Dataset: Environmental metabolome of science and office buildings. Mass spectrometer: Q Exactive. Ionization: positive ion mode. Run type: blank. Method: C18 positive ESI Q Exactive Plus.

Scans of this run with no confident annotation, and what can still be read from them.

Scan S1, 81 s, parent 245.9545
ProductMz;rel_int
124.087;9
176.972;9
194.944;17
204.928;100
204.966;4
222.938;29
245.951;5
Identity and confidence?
Likely inorganic or metal-containing ion. Confidence 0.80.

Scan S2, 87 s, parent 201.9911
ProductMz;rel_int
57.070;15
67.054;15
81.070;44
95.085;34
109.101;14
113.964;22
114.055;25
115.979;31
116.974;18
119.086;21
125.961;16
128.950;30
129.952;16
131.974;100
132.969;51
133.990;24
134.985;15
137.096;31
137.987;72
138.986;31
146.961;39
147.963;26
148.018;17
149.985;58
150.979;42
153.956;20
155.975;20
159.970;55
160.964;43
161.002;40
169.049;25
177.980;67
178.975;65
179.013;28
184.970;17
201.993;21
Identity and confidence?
Likely inorganic or metal-containing ion. Confidence 0.80.

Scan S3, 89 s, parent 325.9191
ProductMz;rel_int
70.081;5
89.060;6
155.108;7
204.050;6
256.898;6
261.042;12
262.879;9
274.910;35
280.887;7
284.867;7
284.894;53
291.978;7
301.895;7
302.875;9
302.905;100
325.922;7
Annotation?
Likely inorganic or metal-containing ion. Confidence 0.80.

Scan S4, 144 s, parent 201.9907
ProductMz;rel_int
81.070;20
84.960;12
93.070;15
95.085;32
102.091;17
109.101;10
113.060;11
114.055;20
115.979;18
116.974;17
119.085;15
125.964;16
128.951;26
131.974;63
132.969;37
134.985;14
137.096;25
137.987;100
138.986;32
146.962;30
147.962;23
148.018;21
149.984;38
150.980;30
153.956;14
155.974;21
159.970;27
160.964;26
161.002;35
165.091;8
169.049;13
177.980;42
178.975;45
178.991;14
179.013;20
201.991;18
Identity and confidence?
Likely inorganic or metal-containing ion. Confidence 0.80.

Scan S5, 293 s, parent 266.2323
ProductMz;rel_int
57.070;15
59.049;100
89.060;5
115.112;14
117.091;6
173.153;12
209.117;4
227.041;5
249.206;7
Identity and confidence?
Tentatively Tri(propylene glycol) butyl ether, CCCCOCC(C)OCC(C)OCC(C)O or a related isomer (C13H28O4, [M+NH4]+). Confidence 0.55.
Peak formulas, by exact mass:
57.070 C4H9+
59.049 C3H7O+
89.060 C4H9O2+
115.112 C7H15O+
117.091 C6H13O2+
173.153 C10H21O2+
249.206 C13H29O4+
Possible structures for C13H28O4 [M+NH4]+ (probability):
Tri(propylene glycol) butyl ether, CCCCOCC(C)OCC(C)OCC(C)O, p=0.37
3-[3-(3-butoxypropoxy)propoxy]propan-1-ol, CCCCOCCCOCCCOCCCO, p=0.14
not listed, p=0.49

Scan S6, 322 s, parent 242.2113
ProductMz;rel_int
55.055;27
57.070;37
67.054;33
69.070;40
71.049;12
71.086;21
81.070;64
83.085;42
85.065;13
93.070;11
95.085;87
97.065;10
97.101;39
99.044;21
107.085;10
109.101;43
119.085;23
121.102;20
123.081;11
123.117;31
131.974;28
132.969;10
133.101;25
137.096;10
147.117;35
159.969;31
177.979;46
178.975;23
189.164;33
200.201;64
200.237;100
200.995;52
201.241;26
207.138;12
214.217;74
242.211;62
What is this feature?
Composition C14H28NO2+; not identified further. Confidence 1.00.
Peak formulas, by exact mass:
55.055 C4H7+
57.070 C4H9+
67.054 C5H7+
69.070 C5H9+
71.049 C4H7O+
71.086 C5H11+
81.070 C6H9+
83.085 C6H11+
85.065 C5H9O+
93.070 C7H9+
95.085 C7H11+
97.065 C6H9O+
97.101 C7H13+
99.044 C5H7O2+
107.085 C8H11+
109.101 C8H13+
119.085 C9H11+
121.102 C9H13+
123.081 C8H11O+
123.117 C9H15+
133.101 C10H13+
147.117 C11H15+
189.164 C14H21+
200.201 C12H26NO+
214.217 C13H28NO+
242.211 C14H28NO2+ precursor

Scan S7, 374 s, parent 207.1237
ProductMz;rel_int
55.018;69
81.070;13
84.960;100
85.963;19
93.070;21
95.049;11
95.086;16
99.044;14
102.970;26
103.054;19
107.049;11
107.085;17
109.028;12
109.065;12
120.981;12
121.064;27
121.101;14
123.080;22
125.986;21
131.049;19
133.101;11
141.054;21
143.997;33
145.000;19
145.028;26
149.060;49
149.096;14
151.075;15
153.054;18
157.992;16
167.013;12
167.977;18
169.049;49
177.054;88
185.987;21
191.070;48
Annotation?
By mass alone: 149.096 C10H13O+, 133.101 C10H13+. No confident formula. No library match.

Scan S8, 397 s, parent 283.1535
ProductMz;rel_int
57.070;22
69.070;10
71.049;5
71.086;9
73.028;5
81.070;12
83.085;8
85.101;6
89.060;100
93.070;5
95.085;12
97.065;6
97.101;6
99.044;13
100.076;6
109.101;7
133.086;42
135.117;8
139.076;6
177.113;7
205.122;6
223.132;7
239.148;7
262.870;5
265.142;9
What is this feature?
C15H23O5+; most likely C15H22O5 as [M+H]+. No structure assigned. Confidence 0.88.
Peak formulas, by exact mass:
57.070 C4H9+
69.070 C5H9+
71.049 C4H7O+
71.086 C5H11+
73.028 C3H5O2+
81.070 C6H9+
83.085 C6H11+
85.101 C6H13+
89.060 C4H9O2+
93.070 C7H9+
95.085 C7H11+
97.065 C6H9O+
97.101 C7H13+
99.044 C5H7O2+
109.101 C8H13+
133.086 C6H13O3+
135.117 C10H15+
139.076 C8H11O2+
177.113 C8H17O4+
205.122 C13H17O2+
223.132 C13H19O3+

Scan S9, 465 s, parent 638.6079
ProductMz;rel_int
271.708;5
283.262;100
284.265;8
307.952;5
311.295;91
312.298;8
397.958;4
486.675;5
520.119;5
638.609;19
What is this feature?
Tentative composition C40H80NO4+. Confidence 0.85.
Peak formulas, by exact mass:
283.262 C18H35O2+
311.295 C20H39O2+
638.609 C40H80NO4+ precursor

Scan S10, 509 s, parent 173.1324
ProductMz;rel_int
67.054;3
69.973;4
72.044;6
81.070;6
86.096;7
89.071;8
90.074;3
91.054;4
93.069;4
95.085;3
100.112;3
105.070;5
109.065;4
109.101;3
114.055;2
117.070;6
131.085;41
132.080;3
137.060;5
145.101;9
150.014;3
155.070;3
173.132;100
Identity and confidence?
Precursor loses C2H4 to 145.101, C3H6 to 131.085, C4H8 to 117.070, C5H8 to 105.070. By mass alone: 145.101 C11H13+, 131.085 C10H11+, 117.070 C9H9+, 105.070 C8H9+, 95.085 C7H11+, 93.069 C7H9+, 91.054 C7H7+, 81.070 C6H9+, 67.054 C5H7+. No confident formula. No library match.

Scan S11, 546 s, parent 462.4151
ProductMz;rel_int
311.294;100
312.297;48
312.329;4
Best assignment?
Composition C26H56NO5+; not identified further. A better scan would help confirm this. Much of the strong signal is not assigned to this ion.

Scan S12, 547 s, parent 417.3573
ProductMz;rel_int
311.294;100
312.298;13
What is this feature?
Tentatively 2-[2-(2-hydroxyethoxy)ethoxy]ethyl octadecanoate, CCCCCCCCCCCCCCCCCC(=O)OCCOCCOCCO or a related isomer (C24H48O5, [M+H]+). Confidence 0.50.
Peak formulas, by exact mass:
311.294 C20H39O2+
Possible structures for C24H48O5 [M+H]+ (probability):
2-[2-(2-hydroxyethoxy)ethoxy]ethyl octadecanoate, CCCCCCCCCCCCCCCCCC(=O)OCCOCCOCCO, p=0.35
2-[2-(2-hydroxyethoxy)ethoxy]ethyl 16-methylheptadecanoate, CC(C)CCCCCCCCCCCCCCC(=O)OCCOCCOCCO, p=0.13
not listed, p=0.52

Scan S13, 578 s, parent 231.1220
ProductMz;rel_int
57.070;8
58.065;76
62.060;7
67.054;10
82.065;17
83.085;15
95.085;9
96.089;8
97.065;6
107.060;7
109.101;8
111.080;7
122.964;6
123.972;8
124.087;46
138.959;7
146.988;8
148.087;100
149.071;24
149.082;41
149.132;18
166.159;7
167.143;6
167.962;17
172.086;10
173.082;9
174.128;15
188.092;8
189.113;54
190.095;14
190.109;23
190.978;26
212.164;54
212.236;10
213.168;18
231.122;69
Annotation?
By mass alone: 173.082 C9H9N4+, 172.086 C10H10N3+, 149.082 C7H9N4+, 148.087 C8H10N3+, 124.087 C6H10N3+, 111.080 C7H11O+, 109.101 C8H13+, 107.060 C6H7N2+, 97.065 C6H9O+, 95.085 C7H11+, 83.085 C6H11+, 82.065 C5H8N+, 67.054 C5H7+, 62.060 C2H8NO+, 58.065 C3H8N+, 57.070 C4H9+. No confident formula. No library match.

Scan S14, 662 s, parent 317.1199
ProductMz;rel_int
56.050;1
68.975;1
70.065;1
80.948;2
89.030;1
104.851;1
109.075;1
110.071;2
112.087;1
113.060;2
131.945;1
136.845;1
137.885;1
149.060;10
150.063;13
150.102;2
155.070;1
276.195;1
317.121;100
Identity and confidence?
By mass alone: 155.070 C8H11O3+, 150.102 C8H12N3+, 113.060 C6H9O2+, 112.087 C5H10N3+, 110.071 C5H8N3+, 109.075 C6H9N2+, 70.065 C4H8N+, 56.050 C3H6N+. Formula candidates: C10H17N6O6+, score 0.19. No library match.
